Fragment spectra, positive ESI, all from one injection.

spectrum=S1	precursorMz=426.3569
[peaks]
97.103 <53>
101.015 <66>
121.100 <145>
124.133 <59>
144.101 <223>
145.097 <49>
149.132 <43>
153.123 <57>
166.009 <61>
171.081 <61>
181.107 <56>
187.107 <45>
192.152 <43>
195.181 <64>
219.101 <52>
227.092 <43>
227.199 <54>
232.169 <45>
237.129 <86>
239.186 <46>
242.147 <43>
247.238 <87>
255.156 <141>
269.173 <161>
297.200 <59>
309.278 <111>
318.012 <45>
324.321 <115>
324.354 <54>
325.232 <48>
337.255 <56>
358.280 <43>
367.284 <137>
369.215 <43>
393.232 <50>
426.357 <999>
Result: Tentative composition C25H48NO4+. RT = 392 s

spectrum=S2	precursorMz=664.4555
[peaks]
104.107 <25>
184.043 <34>
184.072 <999> <C5H15NO4P+>
185.078 <65>
186.078 <27>
319.219 <106>
365.204 <75>
367.220 <149>
368.227 <65>
371.253 <54>
622.026 <99>
623.037 <22>
Result: Probably PC 26:1;O, C34H66NO9P, as [M+H]+. (p = 0.80). RT = 394 s

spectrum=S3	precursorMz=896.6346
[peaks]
104.109 <176>
184.072 <55> <C5H15NO4P+>
471.280 <31>
473.300 <611>
474.305 <113>
475.310 <55>
530.357 <52>
532.375 <999> <C28H55NO6P+>
533.379 <343>
534.383 <56>
Result: Tentative composition C50H91NO10P+. (p = 0.51). RT = 406 s

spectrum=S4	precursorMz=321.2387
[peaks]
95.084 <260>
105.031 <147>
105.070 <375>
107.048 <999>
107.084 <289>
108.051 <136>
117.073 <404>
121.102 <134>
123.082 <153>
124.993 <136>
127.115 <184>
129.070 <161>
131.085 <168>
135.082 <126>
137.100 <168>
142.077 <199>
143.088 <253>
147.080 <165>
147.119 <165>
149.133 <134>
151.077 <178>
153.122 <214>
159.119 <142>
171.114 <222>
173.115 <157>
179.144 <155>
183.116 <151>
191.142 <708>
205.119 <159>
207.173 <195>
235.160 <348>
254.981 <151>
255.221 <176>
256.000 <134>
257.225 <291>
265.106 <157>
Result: Low-mass fragments fit 149.133 C11H17+, 121.102 C9H13+, 105.070 C8H9+. Formula: undetermined. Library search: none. RT = 408 s

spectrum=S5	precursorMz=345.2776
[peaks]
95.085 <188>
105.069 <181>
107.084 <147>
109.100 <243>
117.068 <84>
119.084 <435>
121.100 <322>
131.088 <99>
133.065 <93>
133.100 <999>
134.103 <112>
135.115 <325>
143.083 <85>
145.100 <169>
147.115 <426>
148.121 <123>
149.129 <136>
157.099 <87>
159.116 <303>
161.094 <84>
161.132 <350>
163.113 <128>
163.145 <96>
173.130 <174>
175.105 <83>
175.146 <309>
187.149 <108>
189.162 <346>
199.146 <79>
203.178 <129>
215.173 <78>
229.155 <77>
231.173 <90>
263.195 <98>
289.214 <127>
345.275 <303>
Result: Tentative composition C23H37O2+. A better scan would help confirm this. RT = 439 s

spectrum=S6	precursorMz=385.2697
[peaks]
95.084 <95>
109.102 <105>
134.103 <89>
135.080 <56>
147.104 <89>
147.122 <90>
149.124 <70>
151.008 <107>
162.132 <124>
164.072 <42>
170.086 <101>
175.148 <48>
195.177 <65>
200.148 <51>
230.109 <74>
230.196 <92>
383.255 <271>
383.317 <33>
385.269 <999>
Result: Tentative composition C23H38NaO3+. This ion alone may not settle the call. RT = 462 s

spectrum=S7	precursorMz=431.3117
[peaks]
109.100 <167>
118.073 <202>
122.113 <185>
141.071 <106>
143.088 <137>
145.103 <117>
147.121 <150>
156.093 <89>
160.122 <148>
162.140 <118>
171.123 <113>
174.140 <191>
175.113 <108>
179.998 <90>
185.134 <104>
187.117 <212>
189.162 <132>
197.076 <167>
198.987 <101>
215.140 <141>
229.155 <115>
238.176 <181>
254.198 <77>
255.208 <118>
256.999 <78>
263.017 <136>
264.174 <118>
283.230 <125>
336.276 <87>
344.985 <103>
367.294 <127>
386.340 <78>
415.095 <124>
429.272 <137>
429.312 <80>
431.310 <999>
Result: Losses from the precursor: CH2O2 + H2O to 367.294. Low-mass fragments fit 141.071 C11H9+. Formula: undetermined. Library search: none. RT = 466 s

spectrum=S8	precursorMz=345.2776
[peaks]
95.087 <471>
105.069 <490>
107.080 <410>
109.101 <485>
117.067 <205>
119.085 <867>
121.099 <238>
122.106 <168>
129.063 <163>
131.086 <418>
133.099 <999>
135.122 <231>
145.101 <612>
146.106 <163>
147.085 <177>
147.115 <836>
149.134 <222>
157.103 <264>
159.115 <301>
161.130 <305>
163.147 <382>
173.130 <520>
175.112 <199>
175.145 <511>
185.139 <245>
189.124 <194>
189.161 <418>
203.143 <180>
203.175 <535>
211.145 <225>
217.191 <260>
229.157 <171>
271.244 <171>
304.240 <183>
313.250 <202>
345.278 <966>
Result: Low-mass fragments fit 149.134 C11H17+, 145.101 C11H13+, 131.086 C10H11+. Formula: undetermined. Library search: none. RT = 495 s

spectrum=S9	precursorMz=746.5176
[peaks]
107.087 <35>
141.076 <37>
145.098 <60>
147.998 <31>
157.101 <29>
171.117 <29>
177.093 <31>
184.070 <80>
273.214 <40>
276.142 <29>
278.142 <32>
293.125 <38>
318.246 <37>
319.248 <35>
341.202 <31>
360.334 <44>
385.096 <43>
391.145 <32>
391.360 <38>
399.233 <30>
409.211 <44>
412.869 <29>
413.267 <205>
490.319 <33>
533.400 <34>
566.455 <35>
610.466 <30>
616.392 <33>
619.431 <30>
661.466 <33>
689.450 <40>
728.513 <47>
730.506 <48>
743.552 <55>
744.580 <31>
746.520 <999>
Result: Losses from the precursor: C6H12O6 to 566.455. Low-mass fragments fit 171.117 C13H15+, 157.101 C12H13+, 141.076 C5H9N4O+, 107.087 C8H11+. Formula: undetermined. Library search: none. RT = 506 s

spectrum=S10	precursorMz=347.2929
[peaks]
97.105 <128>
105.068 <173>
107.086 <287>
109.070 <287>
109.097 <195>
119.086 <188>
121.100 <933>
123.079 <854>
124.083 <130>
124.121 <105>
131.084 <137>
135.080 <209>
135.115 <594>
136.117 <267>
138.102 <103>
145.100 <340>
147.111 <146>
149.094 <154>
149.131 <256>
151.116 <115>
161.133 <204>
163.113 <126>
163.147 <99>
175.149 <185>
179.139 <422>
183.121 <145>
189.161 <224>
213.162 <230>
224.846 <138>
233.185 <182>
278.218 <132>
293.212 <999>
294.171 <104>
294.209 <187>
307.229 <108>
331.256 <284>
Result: Low-mass fragments fit 161.133 C12H17+, 119.086 C9H11+, 107.086 C8H11+. Formula: undetermined. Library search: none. RT = 513 s

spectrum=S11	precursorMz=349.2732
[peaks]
107.083 <99>
109.098 <112>
123.080 <302> <C8H11O+>
137.126 <114>
145.097 <128>
147.111 <175>
149.105 <119>
149.130 <102>
167.142 <123>
177.124 <91>
179.143 <999> <C12H19O+>
180.140 <125>
185.089 <48>
194.161 <89>
203.147 <134>
219.131 <80>
238.167 <85>
265.045 <119>
293.210 <211> <C18H29O3+ (C4H8 lost)>
331.251 <54>
347.150 <77>
347.185 <68>
349.274 <533> <precursor>
Result: Tentative composition C22H37O3+. (p = 0.81). RT = 519 s.
Chance of each structure for C22H36O3 [M+H]+: 12,15-Epoxy-13,14-dimethyleicosa-10,12,14-trienoic acid, CCCCCc1oc(C=CCCCCCCCCC(=O)O)c(C)c1C (13%); CC(=O)OCC(CCC1(CCC=C(C)C)CO1)C(C)=CCC=C(C)C (11%); C=C(C)CC=CC1OC(C)(CC(=C)C(C)CC=CC(O)CO)CC1C (in silico) (4%); other (72%)

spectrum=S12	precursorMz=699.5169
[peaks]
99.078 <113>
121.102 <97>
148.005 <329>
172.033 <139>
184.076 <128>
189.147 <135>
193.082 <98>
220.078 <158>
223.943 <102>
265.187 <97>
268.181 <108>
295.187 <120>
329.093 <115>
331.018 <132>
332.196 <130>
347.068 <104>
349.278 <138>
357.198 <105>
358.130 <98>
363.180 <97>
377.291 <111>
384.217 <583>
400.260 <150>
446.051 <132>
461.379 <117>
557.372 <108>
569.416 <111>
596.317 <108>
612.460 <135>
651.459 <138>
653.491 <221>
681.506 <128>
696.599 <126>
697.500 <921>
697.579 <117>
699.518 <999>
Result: Losses from the precursor: H2O to 681.506. Low-mass fragments fit 121.102 C9H13+. Formula: undetermined. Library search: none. RT = 543 s

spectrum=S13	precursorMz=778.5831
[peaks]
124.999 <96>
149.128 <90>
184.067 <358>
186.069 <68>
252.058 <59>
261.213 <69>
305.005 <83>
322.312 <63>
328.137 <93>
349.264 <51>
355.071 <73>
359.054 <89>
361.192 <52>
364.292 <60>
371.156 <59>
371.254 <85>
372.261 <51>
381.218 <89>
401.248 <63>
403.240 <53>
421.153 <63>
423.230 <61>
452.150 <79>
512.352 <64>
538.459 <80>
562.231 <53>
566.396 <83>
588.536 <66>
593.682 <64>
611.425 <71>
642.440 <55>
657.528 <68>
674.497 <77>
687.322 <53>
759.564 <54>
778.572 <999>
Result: Ion formula C43H81NNaO9+; adduct and structure open. This ion alone may not settle the call. RT = 558 s

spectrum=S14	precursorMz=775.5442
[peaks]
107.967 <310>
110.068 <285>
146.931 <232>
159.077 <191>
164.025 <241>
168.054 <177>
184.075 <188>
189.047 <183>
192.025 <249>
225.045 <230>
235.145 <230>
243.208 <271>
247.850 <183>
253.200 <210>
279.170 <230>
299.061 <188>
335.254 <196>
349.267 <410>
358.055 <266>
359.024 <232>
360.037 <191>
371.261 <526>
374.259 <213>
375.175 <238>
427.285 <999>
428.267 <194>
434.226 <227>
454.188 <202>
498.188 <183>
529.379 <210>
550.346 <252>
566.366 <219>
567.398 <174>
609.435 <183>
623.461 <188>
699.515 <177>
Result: Tentative composition C47H76NaO7+. This ion alone may not settle the call. RT = 559 s

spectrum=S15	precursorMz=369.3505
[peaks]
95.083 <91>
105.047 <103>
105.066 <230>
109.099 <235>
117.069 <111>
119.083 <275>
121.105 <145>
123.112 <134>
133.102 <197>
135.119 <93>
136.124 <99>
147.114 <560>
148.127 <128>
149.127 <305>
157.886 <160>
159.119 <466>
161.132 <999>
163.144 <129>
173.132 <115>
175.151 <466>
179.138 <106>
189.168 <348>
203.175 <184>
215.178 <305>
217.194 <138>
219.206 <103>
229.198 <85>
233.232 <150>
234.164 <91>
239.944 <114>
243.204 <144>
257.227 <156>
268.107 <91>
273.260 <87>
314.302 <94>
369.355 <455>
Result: Ion formula C27H45+; adduct and structure open. Much of the strong signal is not assigned to this ion. RT = 576 s

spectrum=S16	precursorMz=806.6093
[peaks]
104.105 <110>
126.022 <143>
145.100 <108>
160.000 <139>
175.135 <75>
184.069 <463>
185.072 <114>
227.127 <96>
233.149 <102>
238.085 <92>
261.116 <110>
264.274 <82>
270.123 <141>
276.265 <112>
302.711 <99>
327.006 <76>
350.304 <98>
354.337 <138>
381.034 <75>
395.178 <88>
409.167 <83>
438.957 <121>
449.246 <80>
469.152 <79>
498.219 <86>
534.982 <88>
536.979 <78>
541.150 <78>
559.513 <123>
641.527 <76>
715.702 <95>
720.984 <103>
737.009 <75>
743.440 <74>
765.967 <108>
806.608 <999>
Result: Tentative composition C45H85NNaO9+. This ion alone may not settle the call. RT = 590 s

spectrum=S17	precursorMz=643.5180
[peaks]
117.109 <91>
119.081 <56> <C4H11N2O2+>
190.895 <52>
245.220 <124>
246.237 <60>
253.846 <50>
262.252 <591> <C18H32N+>
264.254 <93>
264.846 <66>
270.960 <54>
280.262 <161> <C18H34NO+>
281.271 <59>
290.955 <67>
302.800 <52>
310.841 <50>
325.291 <49> <C24H37+>
335.947 <52>
351.007 <58>
354.219 <62>
371.819 <53>
445.269 <50>
470.472 <55> <C33H60N+>
498.460 <53>
499.470 <56>
500.482 <571> <C34H62NO+>
501.482 <397>
502.486 <90>
518.490 <999> <C34H64NO2+>
518.563 <90>
519.414 <50> <C29H60O5P+>
519.490 <264>
520.496 <82>
523.723 <52>
547.258 <64>
625.509 <50> <C36H70N2O4P+ (H2O lost)>
640.958 <53>
Result: Tentative composition C36H72N2O5P+. (p = 0.53). RT = 732 s

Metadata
Sample origin: Oculina patagonica
Acquired on: maXis
Setting: 20 °C
Material: coral tissue
Treatment: coral with the two vibrios in the same membrane
Method: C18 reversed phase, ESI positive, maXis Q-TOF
Project: Metabolomes from O. patagonica - V. mediterranei - V. coralliilyticus co-cultures
MassIVE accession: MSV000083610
